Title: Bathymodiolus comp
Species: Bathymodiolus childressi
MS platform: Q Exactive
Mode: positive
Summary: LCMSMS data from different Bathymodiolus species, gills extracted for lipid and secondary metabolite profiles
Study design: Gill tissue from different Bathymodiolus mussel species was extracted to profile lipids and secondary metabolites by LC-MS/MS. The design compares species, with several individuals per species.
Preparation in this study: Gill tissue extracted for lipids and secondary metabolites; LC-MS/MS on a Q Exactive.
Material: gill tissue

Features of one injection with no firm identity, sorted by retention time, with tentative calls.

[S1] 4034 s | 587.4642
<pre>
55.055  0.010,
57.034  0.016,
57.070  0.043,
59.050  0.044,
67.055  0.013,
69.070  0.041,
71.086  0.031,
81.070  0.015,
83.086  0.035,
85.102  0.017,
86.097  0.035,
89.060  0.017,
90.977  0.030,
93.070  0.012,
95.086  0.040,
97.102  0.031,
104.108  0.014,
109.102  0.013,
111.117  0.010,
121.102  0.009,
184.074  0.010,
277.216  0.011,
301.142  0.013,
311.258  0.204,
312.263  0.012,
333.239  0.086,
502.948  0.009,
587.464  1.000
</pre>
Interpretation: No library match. No confident formula. Low-mass fragments fit 95.086 C7H11+, 86.097 C5H12N+, 69.070 C5H9+, 59.050 C3H7O+, 57.070 C4H9+.

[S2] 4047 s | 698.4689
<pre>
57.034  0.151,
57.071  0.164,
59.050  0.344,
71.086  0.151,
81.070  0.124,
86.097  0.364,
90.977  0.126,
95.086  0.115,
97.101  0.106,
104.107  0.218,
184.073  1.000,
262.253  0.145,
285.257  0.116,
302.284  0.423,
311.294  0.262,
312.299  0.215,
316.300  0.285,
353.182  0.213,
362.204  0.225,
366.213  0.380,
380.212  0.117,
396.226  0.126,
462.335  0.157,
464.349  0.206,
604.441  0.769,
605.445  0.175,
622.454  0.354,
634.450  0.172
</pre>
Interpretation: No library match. No confident formula. Low-mass fragments fit 104.107 C5H14NO+, 86.097 C5H12N+, 71.086 C5H11+, 57.071 C4H9+, 57.034 C3H5O+. Commonly read as 104.107 (choline), though other structures fit.

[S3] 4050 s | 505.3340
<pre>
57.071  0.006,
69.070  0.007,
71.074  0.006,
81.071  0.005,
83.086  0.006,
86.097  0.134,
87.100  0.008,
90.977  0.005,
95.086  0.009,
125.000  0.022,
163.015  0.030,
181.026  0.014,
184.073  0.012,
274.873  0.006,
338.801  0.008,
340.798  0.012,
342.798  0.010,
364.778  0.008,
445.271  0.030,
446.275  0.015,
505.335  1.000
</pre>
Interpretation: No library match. No confident formula. Low-mass fragments fit 95.086 C7H11+, 86.097 C5H12N+, 69.070 C5H9+.

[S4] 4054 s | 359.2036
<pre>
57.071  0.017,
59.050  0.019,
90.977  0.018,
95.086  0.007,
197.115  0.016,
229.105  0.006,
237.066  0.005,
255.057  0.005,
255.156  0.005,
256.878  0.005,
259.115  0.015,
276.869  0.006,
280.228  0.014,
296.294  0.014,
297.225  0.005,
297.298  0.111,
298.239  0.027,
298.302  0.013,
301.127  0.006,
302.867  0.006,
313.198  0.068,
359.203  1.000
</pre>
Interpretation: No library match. No confident formula. Low-mass fragments fit 95.086 C7H11+, 57.071 C4H9+.

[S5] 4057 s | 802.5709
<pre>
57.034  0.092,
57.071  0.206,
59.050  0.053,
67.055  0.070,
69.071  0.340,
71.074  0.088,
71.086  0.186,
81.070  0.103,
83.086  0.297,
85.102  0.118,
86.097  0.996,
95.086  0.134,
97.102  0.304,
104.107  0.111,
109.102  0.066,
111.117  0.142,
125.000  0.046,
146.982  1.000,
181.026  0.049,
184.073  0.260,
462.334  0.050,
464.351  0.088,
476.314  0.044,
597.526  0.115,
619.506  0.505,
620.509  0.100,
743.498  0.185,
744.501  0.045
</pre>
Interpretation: Best ion formula, uncertain: C45H82NNaO7P+.

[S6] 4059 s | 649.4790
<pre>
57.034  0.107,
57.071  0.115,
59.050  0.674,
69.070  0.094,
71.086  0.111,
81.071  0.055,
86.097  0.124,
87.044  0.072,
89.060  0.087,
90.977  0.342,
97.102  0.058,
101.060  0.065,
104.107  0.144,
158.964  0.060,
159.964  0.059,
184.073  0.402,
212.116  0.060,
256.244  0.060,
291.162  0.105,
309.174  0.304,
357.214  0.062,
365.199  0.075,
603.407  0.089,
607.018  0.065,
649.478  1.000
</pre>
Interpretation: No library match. No confident formula. Low-mass fragments fit 104.107 C5H14NO+, 86.097 C5H12N+, 71.086 C5H11+, 57.071 C4H9+, 57.034 C3H5O+. Commonly read as 104.107 (choline), though other structures fit.

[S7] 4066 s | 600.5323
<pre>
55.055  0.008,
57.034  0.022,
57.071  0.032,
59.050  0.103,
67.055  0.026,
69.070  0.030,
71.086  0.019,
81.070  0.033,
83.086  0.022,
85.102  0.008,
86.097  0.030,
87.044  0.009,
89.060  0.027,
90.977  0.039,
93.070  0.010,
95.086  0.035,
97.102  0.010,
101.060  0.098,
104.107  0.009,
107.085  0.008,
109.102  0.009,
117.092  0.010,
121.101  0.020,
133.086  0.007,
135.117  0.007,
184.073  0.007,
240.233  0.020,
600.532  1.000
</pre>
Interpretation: Fragments: 101.060 C5H9O2+, 59.050 C3H7O+. Likely the lipid Cer 37:2;O2 (C37H71NO3, [M+Na]+). Estimated probability 0.71.

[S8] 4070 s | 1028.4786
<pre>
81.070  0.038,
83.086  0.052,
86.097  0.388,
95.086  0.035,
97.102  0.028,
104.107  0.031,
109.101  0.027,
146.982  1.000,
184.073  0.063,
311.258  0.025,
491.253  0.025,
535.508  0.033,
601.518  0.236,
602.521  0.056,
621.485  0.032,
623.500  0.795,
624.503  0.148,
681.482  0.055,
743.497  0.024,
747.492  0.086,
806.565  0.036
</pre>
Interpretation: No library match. No confident formula. Low-mass fragments fit 86.097 C5H12N+, 83.086 C6H11+.
